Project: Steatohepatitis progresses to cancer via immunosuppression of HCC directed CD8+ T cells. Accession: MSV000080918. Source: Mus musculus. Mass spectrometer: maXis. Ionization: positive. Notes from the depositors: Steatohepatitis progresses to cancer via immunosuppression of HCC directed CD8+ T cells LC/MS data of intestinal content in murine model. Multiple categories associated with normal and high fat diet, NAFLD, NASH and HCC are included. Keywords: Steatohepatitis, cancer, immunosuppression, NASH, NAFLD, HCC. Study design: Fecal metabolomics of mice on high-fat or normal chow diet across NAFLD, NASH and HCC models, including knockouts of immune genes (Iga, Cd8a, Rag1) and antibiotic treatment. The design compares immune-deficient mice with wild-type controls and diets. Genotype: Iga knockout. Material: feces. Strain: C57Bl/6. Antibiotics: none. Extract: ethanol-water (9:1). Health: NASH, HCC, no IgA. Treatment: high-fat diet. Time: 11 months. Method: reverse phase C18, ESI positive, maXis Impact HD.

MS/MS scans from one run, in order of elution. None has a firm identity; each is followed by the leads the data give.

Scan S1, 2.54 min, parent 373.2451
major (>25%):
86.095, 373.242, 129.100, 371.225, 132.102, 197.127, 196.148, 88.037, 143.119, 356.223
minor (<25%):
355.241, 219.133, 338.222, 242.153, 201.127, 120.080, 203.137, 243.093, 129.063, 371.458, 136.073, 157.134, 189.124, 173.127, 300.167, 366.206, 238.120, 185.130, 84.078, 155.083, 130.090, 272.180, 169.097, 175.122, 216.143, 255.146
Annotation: Tentative composition C17H33N4O5+. A better scan would help confirm this.

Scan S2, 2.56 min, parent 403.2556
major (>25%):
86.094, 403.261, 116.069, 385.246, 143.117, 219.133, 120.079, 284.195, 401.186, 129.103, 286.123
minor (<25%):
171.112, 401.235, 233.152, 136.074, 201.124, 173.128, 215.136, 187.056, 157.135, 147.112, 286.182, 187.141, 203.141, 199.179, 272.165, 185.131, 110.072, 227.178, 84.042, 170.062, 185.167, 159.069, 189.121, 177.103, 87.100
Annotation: Tentative composition C18H35N4O6+. This ion alone may not settle the call.

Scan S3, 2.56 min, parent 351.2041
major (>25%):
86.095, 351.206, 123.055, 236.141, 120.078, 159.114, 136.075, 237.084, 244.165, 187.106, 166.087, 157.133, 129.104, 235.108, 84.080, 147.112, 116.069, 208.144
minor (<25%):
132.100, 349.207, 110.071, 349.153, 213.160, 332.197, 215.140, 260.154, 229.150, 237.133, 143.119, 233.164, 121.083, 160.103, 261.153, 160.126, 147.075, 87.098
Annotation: Tentative composition C17H27N4O4+. A better scan would help confirm this.

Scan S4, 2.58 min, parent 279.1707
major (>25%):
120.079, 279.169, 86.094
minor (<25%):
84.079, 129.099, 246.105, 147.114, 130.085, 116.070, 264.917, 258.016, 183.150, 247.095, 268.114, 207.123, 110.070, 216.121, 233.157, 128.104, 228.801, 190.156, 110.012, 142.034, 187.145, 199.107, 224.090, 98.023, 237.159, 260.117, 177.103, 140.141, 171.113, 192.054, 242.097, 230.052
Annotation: Likely formula C15H22N2O3 ([M+H]+, ion C15H23N2O3+).

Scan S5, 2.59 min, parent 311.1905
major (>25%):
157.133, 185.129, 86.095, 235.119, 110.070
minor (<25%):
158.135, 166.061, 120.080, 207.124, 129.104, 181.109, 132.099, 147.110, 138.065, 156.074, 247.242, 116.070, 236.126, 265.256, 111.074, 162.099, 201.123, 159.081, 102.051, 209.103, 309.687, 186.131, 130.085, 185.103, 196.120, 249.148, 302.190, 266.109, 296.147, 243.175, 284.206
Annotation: By mass alone: 157.133 C8H17N2O+, 120.080 C8H10N+, 116.070 C5H10NO2+, 110.070 C5H8N3+. Commonly read as 120.080 (phenylalanine immonium), 110.070 (histidine immonium), though other structures fit. Formula: undetermined. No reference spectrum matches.

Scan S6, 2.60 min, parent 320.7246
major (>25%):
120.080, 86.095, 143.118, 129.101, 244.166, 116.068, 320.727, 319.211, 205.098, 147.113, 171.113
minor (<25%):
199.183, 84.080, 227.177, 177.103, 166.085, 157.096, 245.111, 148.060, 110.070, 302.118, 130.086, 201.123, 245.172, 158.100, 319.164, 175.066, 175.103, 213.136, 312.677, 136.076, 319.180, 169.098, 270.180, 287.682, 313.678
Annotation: By mass alone: 120.080 C8H10N+, 110.070 C5H8N3+, 84.080 C5H10N+. Commonly read as 120.080 (phenylalanine immonium), 110.070 (histidine immonium), 84.080 (lysine or pipecolate immonium), though other structures fit. Formula: undetermined. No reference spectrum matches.

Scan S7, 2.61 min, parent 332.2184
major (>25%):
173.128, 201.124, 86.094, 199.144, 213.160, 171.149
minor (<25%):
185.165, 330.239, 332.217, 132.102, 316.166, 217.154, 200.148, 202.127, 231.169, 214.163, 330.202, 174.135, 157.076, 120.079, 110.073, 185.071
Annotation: Likely formula C15H29N3O5 ([M+H]+, ion C15H30N3O5+). A better scan would help confirm this.
Peak formulas, by exact mass: 132.102 = C6H14NO2+ | 157.076 = C10H9N2+ | 171.149 = C9H19N2O+ | 173.128 = C8H17N2O2+ | 201.124 = C9H17N2O3+ | 217.154 = C10H21N2O3+ | 231.169 = C11H23N2O3+ | 332.217 = precursor

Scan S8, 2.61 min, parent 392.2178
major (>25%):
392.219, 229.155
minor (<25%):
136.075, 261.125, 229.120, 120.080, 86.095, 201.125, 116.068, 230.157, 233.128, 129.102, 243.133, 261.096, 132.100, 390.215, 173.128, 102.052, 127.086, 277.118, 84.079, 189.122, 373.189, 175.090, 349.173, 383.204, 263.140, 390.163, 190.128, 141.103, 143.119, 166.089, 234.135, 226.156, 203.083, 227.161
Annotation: By mass alone: 136.075 C8H10NO+, 129.102 C6H13N2O+, 120.080 C8H10N+. Commonly read as 136.075 (tyrosine immonium), 120.080 (phenylalanine immonium), though other structures fit. Formula: undetermined. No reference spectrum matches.

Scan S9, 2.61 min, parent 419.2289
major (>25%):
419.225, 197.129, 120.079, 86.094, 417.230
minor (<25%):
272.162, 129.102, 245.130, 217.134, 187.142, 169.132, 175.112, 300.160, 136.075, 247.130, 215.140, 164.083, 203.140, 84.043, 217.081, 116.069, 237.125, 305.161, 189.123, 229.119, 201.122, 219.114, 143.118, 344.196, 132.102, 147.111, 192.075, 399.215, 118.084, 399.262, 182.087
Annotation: Likely formula C21H30N4O5 ([M+H]+, ion C21H31N4O5+).
Peak formulas, by exact mass: 116.069 = C5H10NO2+ | 129.102 = C6H13N2O+ | 132.102 = C6H14NO2+ | 136.075 = C8H10NO+ | 143.118 = C7H15N2O+ | 164.083 = C10H12O2+• | 169.132 = C9H17N2O+ | 187.142 = C9H19N2O2+ | 189.123 = C8H17N2O3+ | 192.075 = C9H10N3O2+ | 201.122 = C9H17N2O3+ | 203.140 = C12H17N3+• | 215.140 = C13H17N3+• | 217.081 = C8H13N2O5+ | 229.119 = C13H15N3O+• | 237.125 = C17H17O+ | 245.130 = C19H17+ | 247.130 = C13H17N3O2+• | 305.161 = C17H23NO4+• | 344.196 = C19H26N3O3+ loss of C2H5NO2 | 419.225 = precursor
Ranked candidates for C21H30N4O5 [M+H]+: CC(C)C(NC(=O)C1CCCN1C(=O)C(N)Cc1ccccc1)C(=O)NCC(=O)O (in silico), p=13% | not listed, p=87%

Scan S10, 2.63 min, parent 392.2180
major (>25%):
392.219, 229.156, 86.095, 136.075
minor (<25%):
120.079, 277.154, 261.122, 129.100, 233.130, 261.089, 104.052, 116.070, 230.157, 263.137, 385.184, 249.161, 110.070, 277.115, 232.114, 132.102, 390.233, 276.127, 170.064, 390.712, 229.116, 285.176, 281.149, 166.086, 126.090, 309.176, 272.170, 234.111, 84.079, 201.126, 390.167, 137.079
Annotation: By mass alone: 166.086 C9H12NO2+, 136.075 C8H10NO+, 116.070 C5H10NO2+, 110.070 C5H8N3+. Commonly read as 136.075 (tyrosine immonium), 110.070 (histidine immonium), though other structures fit. Formula: undetermined. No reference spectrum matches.

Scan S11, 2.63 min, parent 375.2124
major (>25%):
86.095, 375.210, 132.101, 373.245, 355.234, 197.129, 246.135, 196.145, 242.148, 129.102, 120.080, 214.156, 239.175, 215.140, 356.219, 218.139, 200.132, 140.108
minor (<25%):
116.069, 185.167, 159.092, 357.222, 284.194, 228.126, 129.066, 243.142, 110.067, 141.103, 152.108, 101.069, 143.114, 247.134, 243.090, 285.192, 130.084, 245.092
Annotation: Tentative composition C17H31N2O7+.

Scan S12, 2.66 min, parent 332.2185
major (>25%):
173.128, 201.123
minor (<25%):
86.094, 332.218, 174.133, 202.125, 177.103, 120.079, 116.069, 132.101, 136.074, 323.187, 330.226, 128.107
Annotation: Likely formula C15H29N3O5 ([M+H]+, ion C15H30N3O5+). A better scan would help confirm this.
Peak formulas, by exact mass: 120.079 = C8H10N+ | 128.107 = C7H14NO+ | 132.101 = C6H14NO2+ | 173.128 = C8H17N2O2+ | 201.123 = C9H17N2O3+ | 332.218 = precursor

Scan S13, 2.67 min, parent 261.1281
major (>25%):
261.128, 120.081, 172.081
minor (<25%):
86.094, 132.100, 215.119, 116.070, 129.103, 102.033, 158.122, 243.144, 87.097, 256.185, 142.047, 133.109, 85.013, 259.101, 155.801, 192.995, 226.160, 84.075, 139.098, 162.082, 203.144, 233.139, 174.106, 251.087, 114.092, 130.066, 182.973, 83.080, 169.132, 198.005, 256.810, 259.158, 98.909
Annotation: By mass alone: 116.070 C5H10NO2+. Formula: undetermined. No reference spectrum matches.

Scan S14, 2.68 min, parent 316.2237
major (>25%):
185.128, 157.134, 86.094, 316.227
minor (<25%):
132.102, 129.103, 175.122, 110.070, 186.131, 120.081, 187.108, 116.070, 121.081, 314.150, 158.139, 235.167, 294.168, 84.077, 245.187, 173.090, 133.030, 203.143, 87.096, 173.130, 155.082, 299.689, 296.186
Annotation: Likely formula C15H29N3O4 ([M+H]+, ion C15H30N3O4+). A better scan would help confirm this.
Peak formulas, by exact mass: 110.070 = C5H8N3+ | 116.070 = C5H10NO2+ | 120.081 = C8H10N+ | 132.102 = C6H14NO2+ | 157.134 = C8H17N2O+ | 185.128 = C9H17N2O2+ | 203.143 = C14H19O+

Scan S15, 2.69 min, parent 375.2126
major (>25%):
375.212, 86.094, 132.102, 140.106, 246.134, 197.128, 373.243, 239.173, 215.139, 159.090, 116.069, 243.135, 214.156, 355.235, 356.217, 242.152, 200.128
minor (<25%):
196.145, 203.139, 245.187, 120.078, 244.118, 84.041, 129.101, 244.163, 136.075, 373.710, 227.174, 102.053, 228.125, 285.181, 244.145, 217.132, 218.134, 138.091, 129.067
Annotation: Tentative composition C17H31N2O7+.

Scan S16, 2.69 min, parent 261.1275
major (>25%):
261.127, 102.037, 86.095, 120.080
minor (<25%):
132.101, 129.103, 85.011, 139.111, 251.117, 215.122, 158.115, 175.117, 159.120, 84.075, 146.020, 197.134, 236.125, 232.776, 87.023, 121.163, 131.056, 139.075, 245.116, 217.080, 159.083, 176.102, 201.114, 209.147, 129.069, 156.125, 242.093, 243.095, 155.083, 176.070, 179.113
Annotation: Tentative composition C11H21N2O3S+. Class: Carboxylic acids and derivatives.
Peak formulas, by exact mass: 85.011 = C4H5S+ | 102.037 = C4H8NS+ | 120.080 = C8H10N+ | 129.069 = C10H9+ | 132.101 = C6H14NO2+ | 139.075 = C8H11O2+ | 139.111 = C9H15O+ | 159.083 = C8H15OS+ | 159.120 = C9H19S+ | 261.127 = precursor
